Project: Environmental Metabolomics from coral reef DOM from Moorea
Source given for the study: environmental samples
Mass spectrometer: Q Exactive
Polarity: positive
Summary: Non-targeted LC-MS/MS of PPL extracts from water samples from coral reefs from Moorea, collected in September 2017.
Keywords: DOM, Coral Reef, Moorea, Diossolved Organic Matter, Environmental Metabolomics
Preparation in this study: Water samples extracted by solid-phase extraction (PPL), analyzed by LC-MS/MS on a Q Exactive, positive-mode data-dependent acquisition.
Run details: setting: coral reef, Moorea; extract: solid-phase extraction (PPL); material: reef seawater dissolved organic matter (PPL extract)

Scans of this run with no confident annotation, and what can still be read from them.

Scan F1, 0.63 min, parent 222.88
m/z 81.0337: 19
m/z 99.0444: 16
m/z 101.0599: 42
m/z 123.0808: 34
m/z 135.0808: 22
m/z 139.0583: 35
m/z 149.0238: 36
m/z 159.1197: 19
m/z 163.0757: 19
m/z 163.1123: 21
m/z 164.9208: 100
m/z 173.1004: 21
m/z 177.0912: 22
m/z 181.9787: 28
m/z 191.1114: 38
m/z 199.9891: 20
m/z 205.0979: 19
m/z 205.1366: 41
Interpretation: Not annotated.

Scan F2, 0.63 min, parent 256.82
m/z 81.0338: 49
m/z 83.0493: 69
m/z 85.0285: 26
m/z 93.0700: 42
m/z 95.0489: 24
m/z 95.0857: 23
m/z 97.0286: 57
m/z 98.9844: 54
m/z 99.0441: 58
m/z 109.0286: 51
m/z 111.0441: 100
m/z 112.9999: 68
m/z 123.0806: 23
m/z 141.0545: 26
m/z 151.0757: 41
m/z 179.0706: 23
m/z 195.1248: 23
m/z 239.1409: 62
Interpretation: Reads as inorganic or metal-containing ion. A better scan would help confirm this. Estimated probability 0.76.

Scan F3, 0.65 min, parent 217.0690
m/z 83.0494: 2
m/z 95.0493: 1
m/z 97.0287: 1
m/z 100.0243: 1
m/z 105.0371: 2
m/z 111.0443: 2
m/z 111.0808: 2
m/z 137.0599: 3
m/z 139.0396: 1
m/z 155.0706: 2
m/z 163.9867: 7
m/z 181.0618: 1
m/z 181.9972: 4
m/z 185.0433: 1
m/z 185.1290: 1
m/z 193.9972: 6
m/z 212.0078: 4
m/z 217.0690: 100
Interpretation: Fragments with one fitting formula: 111.0443 C6H7O2+, 97.0287 C5H5O2+, 95.0493 C6H7O+, 83.0494 C5H7O+.
